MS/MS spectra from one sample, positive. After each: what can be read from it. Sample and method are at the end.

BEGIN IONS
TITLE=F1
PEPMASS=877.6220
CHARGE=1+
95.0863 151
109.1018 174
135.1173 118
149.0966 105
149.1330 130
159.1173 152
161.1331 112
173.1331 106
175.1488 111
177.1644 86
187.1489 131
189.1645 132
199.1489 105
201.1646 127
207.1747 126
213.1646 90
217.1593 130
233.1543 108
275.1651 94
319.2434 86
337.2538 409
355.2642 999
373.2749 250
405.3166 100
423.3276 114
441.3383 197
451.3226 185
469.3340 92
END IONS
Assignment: Fragments with one fitting formula: 173.1331 C13H17+, 161.1331 C12H17+, 159.1173 C12H15+, 149.1330 C11H17+, 135.1173 C10H15+, 109.1018 C8H13+, 95.0863 C7H11+. RT 1082 s.

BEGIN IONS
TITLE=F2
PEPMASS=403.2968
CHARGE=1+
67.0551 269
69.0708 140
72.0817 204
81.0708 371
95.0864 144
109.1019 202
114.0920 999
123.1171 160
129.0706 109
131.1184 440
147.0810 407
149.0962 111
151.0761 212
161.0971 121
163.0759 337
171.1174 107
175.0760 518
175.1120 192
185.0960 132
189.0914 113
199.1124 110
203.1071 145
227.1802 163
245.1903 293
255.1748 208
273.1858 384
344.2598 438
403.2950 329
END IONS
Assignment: Best ion formula, uncertain: C24H39N2O3+. Confidence 0.52. RT 1082 s.
Peak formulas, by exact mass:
67.0551 = C5H7+
69.0708 = C5H9+
72.0817 = C4H10N+
81.0708 = C6H9+
95.0864 = C7H11+
109.1019 = C8H13+
114.0920 = C6H12NO+
123.1171 = C9H15+
129.0706 = C10H9+
131.1184 = C6H15N2O+
147.0810 = C10H11O+
149.0962 = C10H13O+
151.0761 = C9H11O2+
161.0971 = C11H13O+
163.0759 = C10H11O2+
171.1174 = C13H15+
175.0760 = C11H11O2+
175.1120 = C12H15O+
189.0914 = C12H13O2+
199.1124 = C14H15O+
203.1071 = C13H15O2+
227.1802 = C17H23+ (C7H16N2O3 lost)
245.1903 = C17H25O+ (C7H14N2O2 lost)
255.1748 = C18H23O+ (C6H16N2O2 lost)
273.1858 = C18H25O2+ (C6H14N2O lost)
344.2598 = C22H34NO2+ (C2H5NO lost)
403.2950 = C24H39N2O3+ precursor

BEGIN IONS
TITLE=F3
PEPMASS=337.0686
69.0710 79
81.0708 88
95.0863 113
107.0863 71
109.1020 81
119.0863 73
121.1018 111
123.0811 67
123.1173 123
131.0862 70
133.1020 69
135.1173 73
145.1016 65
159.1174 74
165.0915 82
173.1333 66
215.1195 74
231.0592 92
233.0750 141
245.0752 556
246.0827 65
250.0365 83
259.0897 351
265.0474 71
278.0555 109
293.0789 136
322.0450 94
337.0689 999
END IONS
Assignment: Mass differences fit CO2 to 293.0789. Fragments with one fitting formula: 135.1173 C10H15+, 133.1020 C10H13+, 131.0862 C10H11+, 123.1173 C9H15+, 123.0811 C8H11O+, 121.1018 C9H13+, 119.0863 C9H11+, 109.1020 C8H13+, 107.0863 C8H11+, 95.0863 C7H11+, 81.0708 C6H9+, 69.0710 C5H9+. RT 1083 s.

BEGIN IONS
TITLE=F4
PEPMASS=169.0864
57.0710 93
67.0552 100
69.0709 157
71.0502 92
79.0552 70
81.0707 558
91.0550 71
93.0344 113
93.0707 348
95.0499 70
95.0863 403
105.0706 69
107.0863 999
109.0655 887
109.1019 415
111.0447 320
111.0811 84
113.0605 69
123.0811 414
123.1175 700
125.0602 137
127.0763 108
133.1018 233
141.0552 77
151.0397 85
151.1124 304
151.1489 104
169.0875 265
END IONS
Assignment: Ion C9H13O3+, likely [M+H]+ of C9H12O3; structure open. Confidence 0.78. RT 1085 s.
Peak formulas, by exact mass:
57.0710 = C4H9+ (C5H4O3 lost)
67.0552 = C5H7+ (C4H6O3 lost)
69.0709 = C5H9+ (C4H4O3 lost)
71.0502 = C4H7O+ (C5H6O2 lost)
79.0552 = C6H7+ (C3H6O3 lost)
81.0707 = C6H9+ (C3H4O3 lost)
91.0550 = C7H7+ (C2H6O3 lost)
93.0344 = C6H5O+ (C3H8O2 lost)
93.0707 = C7H9+ (C2H4O3 lost)
95.0499 = C6H7O+ (C3H6O2 lost)
95.0863 = C7H11+ (C2H2O3 lost)
105.0706 = C8H9+ (CH2O2 + H2O lost)
107.0863 = C8H11+ (CH2O3 lost)
109.0655 = C7H9O+ (C2H4O2 lost)
111.0447 = C6H7O2+ (C3H6O lost)
111.0811 = C7H11O+ (C2H2O2 lost)
113.0605 = C6H9O2+ (C3H4O lost)
123.0811 = C8H11O+ (CH2O2 lost)
125.0602 = C7H9O2+ (C2H4O lost)
127.0763 = C7H11O2+ (C2H2O lost)
141.0552 = C7H9O3+ (C2H4 lost)
169.0875 = C9H13O3+ precursor

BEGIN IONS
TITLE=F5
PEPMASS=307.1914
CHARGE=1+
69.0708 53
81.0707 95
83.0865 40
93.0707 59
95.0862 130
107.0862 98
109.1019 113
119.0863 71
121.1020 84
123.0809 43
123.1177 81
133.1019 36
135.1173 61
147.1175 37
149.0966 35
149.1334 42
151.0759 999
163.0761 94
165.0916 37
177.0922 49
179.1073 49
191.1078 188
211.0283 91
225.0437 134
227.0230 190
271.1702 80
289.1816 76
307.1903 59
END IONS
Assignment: Ion C18H27O4+, likely [M+H]+ of C18H26O4; structure open. Confidence 0.79. RT 1085 s.
Structure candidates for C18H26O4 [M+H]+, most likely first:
0.36 5'-Carboxy-gamma-chromanol, Cc1c(O)cc2c(c1C)OC(C)(CCCC(C)C(=O)O)CC2
0.64 none of these
Peak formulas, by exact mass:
69.0708 = C5H9+
81.0707 = C6H9+
93.0707 = C7H9+
95.0862 = C7H11+
107.0862 = C8H11+
109.1019 = C8H13+ (C10H14O4 lost)
119.0863 = C9H11+ (C9H16O4 lost)
121.1020 = C9H13+ (C9H14O4 lost)
123.0809 = C8H11O+ (C10H16O3 lost)
123.1177 = C9H15+ (C9H12O4 lost)
135.1173 = C10H15+ (C8H12O4 lost)
149.1334 = C11H17+ (C7H10O4 lost)
151.0759 = C9H11O2+ (C9H16O2 lost)
163.0761 = C10H11O2+ (C8H16O2 lost)
177.0922 = C11H13O2+ (C7H14O2 lost)
179.1073 = C11H15O2+ (C7H12O2 lost)
191.1078 = C12H15O2+ (C6H12O2 lost)
271.1702 = C18H23O2+ (2 H2O lost)
289.1816 = C18H25O3+ (H2O lost)
307.1903 = C18H27O4+ precursor

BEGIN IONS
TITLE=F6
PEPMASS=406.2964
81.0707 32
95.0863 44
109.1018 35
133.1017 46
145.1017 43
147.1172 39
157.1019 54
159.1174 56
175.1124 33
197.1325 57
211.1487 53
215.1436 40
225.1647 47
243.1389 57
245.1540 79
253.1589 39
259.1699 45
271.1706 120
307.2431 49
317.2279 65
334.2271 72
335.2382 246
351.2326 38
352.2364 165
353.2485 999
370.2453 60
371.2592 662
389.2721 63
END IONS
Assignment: Tentatively 3,12-Diketocholanic acid, CC(CCC(=O)O)C1CCC2C3CCC4CC(=O)CCC4(C)C3CC(=O)C12C or a related isomer (C24H36O4, [M+NH4]+). Likely class: Steroids and steroid derivatives. Confidence 0.51. RT 1089 s.
Structure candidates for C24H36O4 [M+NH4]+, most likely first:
0.24 3,12-Diketocholanic acid, CC(CCC(=O)O)C1CCC2C3CCC4CC(=O)CCC4(C)C3CC(=O)C12C
0.11 3,7-Diketocholanic acid, CC(CCC(=O)O)C1CCC2C3C(=O)CC4CC(=O)CCC4(C)C3CCC12C
0.05 3,6-Diketocholanic acid, CC(CCC(=O)O)C1CCC2C3CC(=O)C4CC(=O)CCC4(C)C3CCC12C
0.05 3beta-Hydroxy-19-oxochol-5-en-24-oic Acid, CC(CCC(=O)O)C1CCC2C3CC=C4CC(O)CCC4(C=O)C3CCC12C
0.04 7,12-Dioxo-5beta-cholan-24-oic acid, CC(CCC(=O)O)C1CCC2C3C(=O)CC4CCCCC4(C)C3CC(=O)C12C
0.51 none of these
Peak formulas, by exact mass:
95.0863 = C7H11+
133.1017 = C10H13+
145.1017 = C11H13+
157.1019 = C12H13+
159.1174 = C12H15+
211.1487 = C16H19+ (C8H21NO4 lost)
215.1436 = C15H19O+ (C9H21NO3 lost)
245.1540 = C16H21O2+ (C8H19NO2 lost)
259.1699 = C17H23O2+ (C7H17NO2 lost)
307.2431 = C23H31+ (CH9NO4 lost)
317.2279 = C24H29+ (H11NO4 lost)
335.2382 = C24H31O+ (H9NO3 lost)
353.2485 = C24H33O2+ (2 H2O + NH3 lost)
371.2592 = C24H35O3+ (H2O + NH3 lost)
389.2721 = C24H37O4+ (NH3 lost)

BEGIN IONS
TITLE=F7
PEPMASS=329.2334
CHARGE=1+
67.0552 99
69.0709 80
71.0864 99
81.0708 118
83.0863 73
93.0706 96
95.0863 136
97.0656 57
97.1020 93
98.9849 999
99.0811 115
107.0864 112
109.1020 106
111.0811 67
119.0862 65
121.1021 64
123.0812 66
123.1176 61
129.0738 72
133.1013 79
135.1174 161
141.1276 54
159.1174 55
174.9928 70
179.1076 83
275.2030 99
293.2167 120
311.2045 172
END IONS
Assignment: Best ion formula, uncertain: C18H33O5+. Another ion of the same compound would help confirm this. Some main peaks are unassigned, so the spectrum may be mixed. RT 1095 s.

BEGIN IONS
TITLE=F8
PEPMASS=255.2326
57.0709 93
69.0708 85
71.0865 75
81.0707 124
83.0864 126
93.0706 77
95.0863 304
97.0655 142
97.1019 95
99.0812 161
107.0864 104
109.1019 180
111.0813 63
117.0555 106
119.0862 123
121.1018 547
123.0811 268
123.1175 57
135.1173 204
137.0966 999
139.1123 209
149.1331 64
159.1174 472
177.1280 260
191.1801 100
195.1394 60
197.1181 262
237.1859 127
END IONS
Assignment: Ion C16H31O2+, likely [M+H]+ of C16H30O2; structure open. Confidence 0.82. RT 1096 s.
Peak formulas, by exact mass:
57.0709 = C4H9+ (C12H22O2 lost)
69.0708 = C5H9+ (C11H22O2 lost)
71.0865 = C5H11+ (C11H20O2 lost)
81.0707 = C6H9+ (C10H22O2 lost)
83.0864 = C6H11+ (C10H20O2 lost)
93.0706 = C7H9+ (C9H22O2 lost)
95.0863 = C7H11+ (C9H20O2 lost)
97.0655 = C6H9O+ (C10H22O lost)
97.1019 = C7H13+ (C9H18O2 lost)
99.0812 = C6H11O+ (C10H20O lost)
107.0864 = C8H11+ (C8H20O2 lost)
109.1019 = C8H13+ (C8H18O2 lost)
111.0813 = C7H11O+ (C9H20O lost)
119.0862 = C9H11+ (C7H20O2 lost)
121.1018 = C9H13+ (C7H18O2 lost)
123.0811 = C8H11O+ (C8H20O lost)
123.1175 = C9H15+ (C7H16O2 lost)
135.1173 = C10H15+ (C6H16O2 lost)
137.0966 = C9H13O+ (C7H18O lost)
139.1123 = C9H15O+ (C7H16O lost)
191.1801 = C14H23+ (C2H8O2 lost)

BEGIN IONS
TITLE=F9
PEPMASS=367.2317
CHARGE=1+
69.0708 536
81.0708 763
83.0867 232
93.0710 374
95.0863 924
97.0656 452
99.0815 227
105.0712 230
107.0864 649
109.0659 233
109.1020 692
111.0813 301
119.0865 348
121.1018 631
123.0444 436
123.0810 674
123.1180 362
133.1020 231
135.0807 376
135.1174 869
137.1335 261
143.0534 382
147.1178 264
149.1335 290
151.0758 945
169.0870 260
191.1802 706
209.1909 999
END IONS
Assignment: Fragments with one fitting formula: 149.1335 C11H17+, 147.1178 C11H15+, 137.1335 C10H17+, 135.1174 C10H15+, 133.1020 C10H13+, 123.1180 C9H15+, 123.0810 C8H11O+, 121.1018 C9H13+, 119.0865 C9H11+, 111.0813 C7H11O+, 109.1020 C8H13+, 109.0659 C7H9O+, 107.0864 C8H11+, 105.0712 C8H9+, 99.0815 C6H11O+, 97.0656 C6H9O+, 95.0863 C7H11+, 93.0710 C7H9+, 83.0867 C6H11+, 81.0708 C6H9+, 69.0708 C5H9+. Candidate ion formulas, none certain: C21H35O3S+ (100% of fragment height). RT 1097 s.

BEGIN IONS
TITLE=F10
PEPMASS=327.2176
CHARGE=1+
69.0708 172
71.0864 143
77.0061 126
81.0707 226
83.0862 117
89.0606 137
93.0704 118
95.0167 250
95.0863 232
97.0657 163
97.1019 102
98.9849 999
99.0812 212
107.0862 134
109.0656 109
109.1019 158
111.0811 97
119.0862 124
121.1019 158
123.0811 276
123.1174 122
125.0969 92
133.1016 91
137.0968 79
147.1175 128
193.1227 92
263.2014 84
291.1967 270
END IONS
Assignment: Best ion formula, uncertain: C18H31O5+. Confidence 0.63. RT 1098 s.
Peak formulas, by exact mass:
69.0708 = C5H9+
71.0864 = C5H11+
81.0707 = C6H9+
83.0862 = C6H11+
93.0704 = C7H9+
95.0863 = C7H11+
97.0657 = C6H9O+
97.1019 = C7H13+
99.0812 = C6H11O+
107.0862 = C8H11+
109.0656 = C7H9O+
109.1019 = C8H13+
111.0811 = C7H11O+
119.0862 = C9H11+
121.1019 = C9H13+
123.0811 = C8H11O+
123.1174 = C9H15+
125.0969 = C8H13O+
133.1016 = C10H13+ (C8H18O5 lost)
137.0968 = C9H13O+ (C9H18O4 lost)
147.1175 = C11H15+ (C7H16O5 lost)
193.1227 = C12H17O2+ (C6H14O3 lost)
263.2014 = C17H27O2+ (CH2O2 + H2O lost)
291.1967 = C18H27O3+ (2 H2O lost)

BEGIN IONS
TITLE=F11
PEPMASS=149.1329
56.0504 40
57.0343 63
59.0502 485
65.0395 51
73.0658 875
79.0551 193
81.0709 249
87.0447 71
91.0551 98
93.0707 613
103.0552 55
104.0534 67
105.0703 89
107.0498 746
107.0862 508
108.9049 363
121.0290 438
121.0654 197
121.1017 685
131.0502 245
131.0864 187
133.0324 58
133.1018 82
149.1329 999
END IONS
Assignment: The ion is C11H17+. RT 1099 s.

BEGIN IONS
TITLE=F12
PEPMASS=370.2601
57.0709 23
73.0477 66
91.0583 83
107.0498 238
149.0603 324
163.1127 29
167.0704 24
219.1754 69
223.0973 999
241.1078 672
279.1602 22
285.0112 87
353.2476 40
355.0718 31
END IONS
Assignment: The ion is C20H36NO5+. Confidence 0.98. RT 1099 s.
Peak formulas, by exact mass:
107.0498 = C7H7O+
149.0603 = C9H9O2+
219.1754 = C15H23O+ (C5H13NO4 lost)
241.1078 = C12H17O5+ (C8H19N lost)

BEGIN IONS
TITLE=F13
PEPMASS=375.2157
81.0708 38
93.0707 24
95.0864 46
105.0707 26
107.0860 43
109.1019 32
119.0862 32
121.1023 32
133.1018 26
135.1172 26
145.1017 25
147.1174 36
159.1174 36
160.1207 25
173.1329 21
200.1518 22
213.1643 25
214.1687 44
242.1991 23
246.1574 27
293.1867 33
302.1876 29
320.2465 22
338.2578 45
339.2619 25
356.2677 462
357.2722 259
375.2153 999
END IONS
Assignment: The ion is C20H32NaO5+. Another ion of the same compound would help confirm this. RT 1101 s.

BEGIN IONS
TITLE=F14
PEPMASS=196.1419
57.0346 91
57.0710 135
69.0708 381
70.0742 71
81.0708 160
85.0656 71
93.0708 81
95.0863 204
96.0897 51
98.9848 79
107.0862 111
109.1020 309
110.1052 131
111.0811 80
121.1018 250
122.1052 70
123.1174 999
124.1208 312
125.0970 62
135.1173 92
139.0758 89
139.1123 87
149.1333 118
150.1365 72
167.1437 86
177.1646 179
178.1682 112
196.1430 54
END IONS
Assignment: The ion is C12H19O2+. The selected precursor is its M+1 isotope peak. Confidence 0.93. RT 1101 s.

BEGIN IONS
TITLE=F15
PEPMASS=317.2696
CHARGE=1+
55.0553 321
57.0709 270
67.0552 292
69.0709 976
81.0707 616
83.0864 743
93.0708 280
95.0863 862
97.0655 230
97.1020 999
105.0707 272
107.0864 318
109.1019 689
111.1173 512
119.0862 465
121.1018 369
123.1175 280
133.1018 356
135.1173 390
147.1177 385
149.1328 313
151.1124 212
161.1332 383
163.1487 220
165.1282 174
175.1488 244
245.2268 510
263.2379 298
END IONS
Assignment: [M+H]+ of C18H36O4; probably 9,10-Dihydroxystearic acid, CCCCCCCCC(O)C(O)CCCCCCCC(=O)O or a near isomer. Confidence 0.84. RT 1102 s.
Peak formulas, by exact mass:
55.0553 = C4H7+
57.0709 = C4H9+
67.0552 = C5H7+
69.0709 = C5H9+
81.0707 = C6H9+
83.0864 = C6H11+
93.0708 = C7H9+
95.0863 = C7H11+
97.0655 = C6H9O+
97.1020 = C7H13+
105.0707 = C8H9+
107.0864 = C8H11+
109.1019 = C8H13+
111.1173 = C8H15+
119.0862 = C9H11+ (C9H26O4 lost)
121.1018 = C9H13+ (C9H24O4 lost)
123.1175 = C9H15+ (C9H22O4 lost)
133.1018 = C10H13+ (C8H24O4 lost)
135.1173 = C10H15+ (C8H22O4 lost)
147.1177 = C11H15+ (C7H22O4 lost)
149.1328 = C11H17+ (C7H20O4 lost)
151.1124 = C10H15O+ (C8H22O3 lost)
161.1332 = C12H17+ (C6H20O4 lost)
163.1487 = C12H19+ (C6H18O4 lost)
165.1282 = C11H17O+ (C7H20O3 lost)
245.2268 = C18H29+ (H8O4 lost)
263.2379 = C18H31O+ (3 H2O lost)

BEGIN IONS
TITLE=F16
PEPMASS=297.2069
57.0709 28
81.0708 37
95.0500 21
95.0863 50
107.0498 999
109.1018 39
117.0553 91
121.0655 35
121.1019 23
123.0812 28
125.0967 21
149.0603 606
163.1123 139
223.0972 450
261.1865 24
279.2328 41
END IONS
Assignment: Best ion formula, uncertain: C17H29O4+. Confidence 0.63. RT 1103 s.
Peak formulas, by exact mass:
95.0863 = C7H11+
107.0498 = C7H7O+ (C10H22O3 lost)
117.0553 = C5H9O3+ (C12H20O lost)
149.0603 = C9H9O2+ (C8H20O2 lost)
163.1123 = C11H15O+ (C6H14O3 lost)

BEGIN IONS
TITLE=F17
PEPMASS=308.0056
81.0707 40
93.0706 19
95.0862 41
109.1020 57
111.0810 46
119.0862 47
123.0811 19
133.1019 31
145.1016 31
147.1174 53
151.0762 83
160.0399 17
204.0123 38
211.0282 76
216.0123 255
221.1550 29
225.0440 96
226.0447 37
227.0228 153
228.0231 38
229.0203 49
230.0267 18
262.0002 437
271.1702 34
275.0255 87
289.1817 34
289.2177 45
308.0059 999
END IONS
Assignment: Mass differences fit CH2O2 to 262.0002. Fragments with one fitting formula: 95.0862 C7H11+, 81.0707 C6H9+. RT 1104 s.

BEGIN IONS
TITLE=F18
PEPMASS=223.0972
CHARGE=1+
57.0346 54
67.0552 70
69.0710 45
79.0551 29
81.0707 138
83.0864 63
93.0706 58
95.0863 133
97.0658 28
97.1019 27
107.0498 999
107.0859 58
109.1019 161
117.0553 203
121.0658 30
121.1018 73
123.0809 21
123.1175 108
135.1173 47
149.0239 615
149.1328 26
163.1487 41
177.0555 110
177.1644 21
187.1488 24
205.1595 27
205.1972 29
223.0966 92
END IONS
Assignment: Ion C12H15O4+, likely [M+H]+ of C12H14O4; structure open. Confidence 0.89. RT 1105 s.
Peak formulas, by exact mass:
57.0346 = C3H5O+ (C9H10O3 lost)
67.0552 = C5H7+ (C7H8O4 lost)
69.0710 = C5H9+ (C7H6O4 lost)
81.0707 = C6H9+ (C6H6O4 lost)
83.0864 = C6H11+ (C6H4O4 lost)
93.0706 = C7H9+ (C5H6O4 lost)
95.0863 = C7H11+ (C5H4O4 lost)
107.0498 = C7H7O+ (C5H8O3 lost)
107.0859 = C8H11+ (C4H4O4 lost)
109.1019 = C8H13+ (C4H2O4 lost)
117.0553 = C5H9O3+ (C7H6O lost)
121.1018 = C9H13+ (C3H2O4 lost)
123.1175 = C9H15+ (C3O4 lost)
135.1173 = C10H15+ (C2O4 lost)
149.0239 = C8H5O3+ (C4H10O lost)
177.0555 = C10H9O3+ (C2H6O lost)
223.0966 = C12H15O4+ precursor

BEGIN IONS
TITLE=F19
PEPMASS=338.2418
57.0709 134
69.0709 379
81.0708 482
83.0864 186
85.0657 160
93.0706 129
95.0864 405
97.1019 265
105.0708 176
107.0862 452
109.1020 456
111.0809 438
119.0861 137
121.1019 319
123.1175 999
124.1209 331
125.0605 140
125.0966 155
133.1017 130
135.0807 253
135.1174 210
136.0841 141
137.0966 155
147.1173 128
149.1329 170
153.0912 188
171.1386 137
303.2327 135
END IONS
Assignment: Fragments with one fitting formula: 135.1174 C10H15+, 133.1017 C10H13+, 125.0605 C7H9O2+, 123.1175 C9H15+, 121.1019 C9H13+, 119.0861 C9H11+, 111.0809 C7H11O+, 109.1020 C8H13+, 107.0862 C8H11+, 105.0708 C8H9+, 97.1019 C7H13+, 95.0864 C7H11+, 93.0706 C7H9+, 85.0657 C5H9O+, 83.0864 C6H11+, 81.0708 C6H9+, 69.0709 C5H9+, 57.0709 C4H9+. RT 1107 s.

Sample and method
Species: Mus musculus
Mass spectrometer: Q-Exactive
Study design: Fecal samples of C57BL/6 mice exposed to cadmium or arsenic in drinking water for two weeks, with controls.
Method: nanoLC Q-Exactive positive DDA
Material: feces
Strain: C57BL/6
Time: 2 weeks exposure
Medium: drinking water
Data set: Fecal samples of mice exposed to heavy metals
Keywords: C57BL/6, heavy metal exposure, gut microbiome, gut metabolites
